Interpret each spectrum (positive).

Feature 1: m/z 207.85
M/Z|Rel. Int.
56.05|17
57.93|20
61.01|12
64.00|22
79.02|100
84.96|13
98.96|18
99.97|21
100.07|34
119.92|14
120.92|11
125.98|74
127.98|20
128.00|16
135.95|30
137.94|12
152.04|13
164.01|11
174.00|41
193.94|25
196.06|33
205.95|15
Likely inorganic or metal-containing ion. (p = 0.80). tR 1030 s.

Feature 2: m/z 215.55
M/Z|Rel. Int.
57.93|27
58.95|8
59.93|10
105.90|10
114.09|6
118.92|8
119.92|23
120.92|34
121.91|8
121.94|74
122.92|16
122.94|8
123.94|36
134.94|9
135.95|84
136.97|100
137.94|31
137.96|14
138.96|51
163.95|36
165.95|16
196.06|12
Likely inorganic or metal-containing ion. (p = 0.80). tR 1030 s.

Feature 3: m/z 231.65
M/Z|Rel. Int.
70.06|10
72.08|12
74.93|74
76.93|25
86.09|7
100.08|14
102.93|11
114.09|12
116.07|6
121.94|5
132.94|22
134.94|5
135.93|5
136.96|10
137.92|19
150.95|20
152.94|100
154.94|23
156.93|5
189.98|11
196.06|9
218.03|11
Likely inorganic or metal-containing ion. (p = 0.80). tR 1030 s.

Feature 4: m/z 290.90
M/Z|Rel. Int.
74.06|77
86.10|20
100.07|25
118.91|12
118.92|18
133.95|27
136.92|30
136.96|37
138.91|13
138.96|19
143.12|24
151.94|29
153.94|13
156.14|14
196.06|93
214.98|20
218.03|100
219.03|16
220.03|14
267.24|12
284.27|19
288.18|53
Likely inorganic or metal-containing ion. A better scan would help confirm this. (p = 0.78). tR 1031 s.

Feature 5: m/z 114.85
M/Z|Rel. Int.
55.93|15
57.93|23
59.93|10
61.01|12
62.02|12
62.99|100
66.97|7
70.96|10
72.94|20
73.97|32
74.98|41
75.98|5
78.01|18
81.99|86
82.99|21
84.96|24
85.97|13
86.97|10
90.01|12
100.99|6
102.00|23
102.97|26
Likely inorganic or metal-containing ion. A better scan would help confirm this. (p = 0.78). tR 1031 s.

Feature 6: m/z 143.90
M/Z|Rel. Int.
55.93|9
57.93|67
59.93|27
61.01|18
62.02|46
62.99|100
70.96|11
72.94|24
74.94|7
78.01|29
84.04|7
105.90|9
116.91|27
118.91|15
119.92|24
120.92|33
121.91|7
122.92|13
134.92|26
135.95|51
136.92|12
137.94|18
Likely inorganic or metal-containing ion. (p = 0.80). tR 1031 s.

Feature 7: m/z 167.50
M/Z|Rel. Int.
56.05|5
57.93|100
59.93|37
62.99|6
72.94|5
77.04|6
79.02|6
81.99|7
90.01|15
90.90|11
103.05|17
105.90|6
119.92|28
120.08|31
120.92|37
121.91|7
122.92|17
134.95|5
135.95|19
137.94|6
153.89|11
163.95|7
Likely inorganic or metal-containing ion. (p = 0.80). tR 1031 s.

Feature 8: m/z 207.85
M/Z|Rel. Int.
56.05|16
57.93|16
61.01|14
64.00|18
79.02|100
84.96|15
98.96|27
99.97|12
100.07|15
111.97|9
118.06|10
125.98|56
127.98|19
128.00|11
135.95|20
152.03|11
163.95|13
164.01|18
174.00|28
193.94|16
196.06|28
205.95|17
Likely inorganic or metal-containing ion. (p = 0.80). tR 1031 s.

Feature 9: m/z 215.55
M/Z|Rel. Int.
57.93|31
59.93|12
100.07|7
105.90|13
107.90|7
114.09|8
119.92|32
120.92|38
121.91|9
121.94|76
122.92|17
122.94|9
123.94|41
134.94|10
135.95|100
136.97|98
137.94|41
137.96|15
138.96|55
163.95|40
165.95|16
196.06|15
Likely inorganic or metal-containing ion. (p = 0.80). tR 1032 s.

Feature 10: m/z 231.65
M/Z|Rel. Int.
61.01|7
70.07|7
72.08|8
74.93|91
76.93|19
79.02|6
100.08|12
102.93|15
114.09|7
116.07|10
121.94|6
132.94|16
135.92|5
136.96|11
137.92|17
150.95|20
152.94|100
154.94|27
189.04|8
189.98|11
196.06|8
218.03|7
Likely inorganic or metal-containing ion. (p = 0.80). tR 1032 s.

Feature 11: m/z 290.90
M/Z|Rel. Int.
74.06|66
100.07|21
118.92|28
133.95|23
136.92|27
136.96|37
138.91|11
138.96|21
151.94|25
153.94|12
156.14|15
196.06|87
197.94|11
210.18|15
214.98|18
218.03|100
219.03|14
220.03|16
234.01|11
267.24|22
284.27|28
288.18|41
Likely inorganic or metal-containing ion. A better scan would help confirm this. (p = 0.78). tR 1032 s.

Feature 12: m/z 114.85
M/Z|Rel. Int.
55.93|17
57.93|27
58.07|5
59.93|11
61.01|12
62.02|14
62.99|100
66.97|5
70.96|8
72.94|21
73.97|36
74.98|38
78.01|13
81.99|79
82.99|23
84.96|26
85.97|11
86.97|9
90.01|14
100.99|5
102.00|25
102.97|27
Likely inorganic or metal-containing ion. A better scan would help confirm this. (p = 0.78). tR 1032 s.

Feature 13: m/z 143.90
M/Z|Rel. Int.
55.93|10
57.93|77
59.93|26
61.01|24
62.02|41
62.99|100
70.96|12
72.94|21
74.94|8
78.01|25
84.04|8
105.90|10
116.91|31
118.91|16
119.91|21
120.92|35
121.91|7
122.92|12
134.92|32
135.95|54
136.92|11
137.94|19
Likely inorganic or metal-containing ion. (p = 0.80). tR 1032 s.

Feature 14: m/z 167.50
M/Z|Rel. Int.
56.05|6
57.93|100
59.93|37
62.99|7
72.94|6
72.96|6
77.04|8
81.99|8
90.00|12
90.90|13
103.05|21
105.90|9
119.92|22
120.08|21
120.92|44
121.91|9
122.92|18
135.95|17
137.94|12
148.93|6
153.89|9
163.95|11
Likely inorganic or metal-containing ion. (p = 0.80). tR 1032 s.

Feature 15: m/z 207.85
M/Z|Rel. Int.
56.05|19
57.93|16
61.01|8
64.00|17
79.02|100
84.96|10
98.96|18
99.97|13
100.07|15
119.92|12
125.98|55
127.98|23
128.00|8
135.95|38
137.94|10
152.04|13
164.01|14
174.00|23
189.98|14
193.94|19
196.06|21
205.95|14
Likely inorganic or metal-containing ion. (p = 0.80). tR 1033 s.

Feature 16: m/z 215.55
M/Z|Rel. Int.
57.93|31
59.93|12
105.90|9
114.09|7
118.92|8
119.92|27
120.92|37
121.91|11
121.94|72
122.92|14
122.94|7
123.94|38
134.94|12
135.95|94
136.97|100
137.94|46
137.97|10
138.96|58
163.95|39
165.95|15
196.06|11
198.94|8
Likely inorganic or metal-containing ion. (p = 0.80). tR 1033 s.

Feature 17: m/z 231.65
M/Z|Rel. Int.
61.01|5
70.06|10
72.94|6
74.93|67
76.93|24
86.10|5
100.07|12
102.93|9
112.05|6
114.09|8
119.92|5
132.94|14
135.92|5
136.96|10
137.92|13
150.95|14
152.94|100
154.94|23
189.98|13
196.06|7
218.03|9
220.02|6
Likely inorganic or metal-containing ion. (p = 0.80). tR 1033 s.

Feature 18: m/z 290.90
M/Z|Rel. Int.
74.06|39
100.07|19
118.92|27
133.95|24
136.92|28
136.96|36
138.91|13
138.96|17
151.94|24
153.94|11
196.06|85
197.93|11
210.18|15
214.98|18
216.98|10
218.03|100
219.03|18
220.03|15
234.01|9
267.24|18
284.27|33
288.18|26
Likely inorganic or metal-containing ion. A better scan would help confirm this. (p = 0.78). tR 1033 s.

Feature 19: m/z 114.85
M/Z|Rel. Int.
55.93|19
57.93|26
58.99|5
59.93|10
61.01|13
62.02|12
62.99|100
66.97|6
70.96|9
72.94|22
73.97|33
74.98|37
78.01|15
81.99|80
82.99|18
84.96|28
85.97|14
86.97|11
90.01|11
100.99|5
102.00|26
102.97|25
Likely inorganic or metal-containing ion. A better scan would help confirm this. (p = 0.78). tR 1034 s.

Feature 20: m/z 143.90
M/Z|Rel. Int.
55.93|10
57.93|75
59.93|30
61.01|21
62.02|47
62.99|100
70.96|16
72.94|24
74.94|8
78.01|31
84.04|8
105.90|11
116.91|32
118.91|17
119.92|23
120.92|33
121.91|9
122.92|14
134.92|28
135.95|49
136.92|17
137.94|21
Likely inorganic or metal-containing ion. (p = 0.80). tR 1034 s.

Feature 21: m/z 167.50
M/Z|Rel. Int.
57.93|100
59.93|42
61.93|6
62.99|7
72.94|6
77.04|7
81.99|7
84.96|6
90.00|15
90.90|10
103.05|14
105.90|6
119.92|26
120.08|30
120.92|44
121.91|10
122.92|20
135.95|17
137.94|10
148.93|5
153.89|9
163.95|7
Likely inorganic or metal-containing ion. (p = 0.80). tR 1034 s.

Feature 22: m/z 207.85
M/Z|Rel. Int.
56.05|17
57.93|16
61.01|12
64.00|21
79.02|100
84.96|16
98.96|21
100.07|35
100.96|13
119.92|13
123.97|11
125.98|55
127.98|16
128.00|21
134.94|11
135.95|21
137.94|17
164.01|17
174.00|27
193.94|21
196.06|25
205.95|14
Likely inorganic or metal-containing ion. (p = 0.80). tR 1034 s.

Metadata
Organism: Brachypodium distachyon
Acquired on: TripleTOF 6600
Preparation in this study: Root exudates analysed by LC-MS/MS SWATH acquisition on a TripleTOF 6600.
Method: LC-MS/MS SWATH, TripleTOF 6600
Material: root exudate
Study: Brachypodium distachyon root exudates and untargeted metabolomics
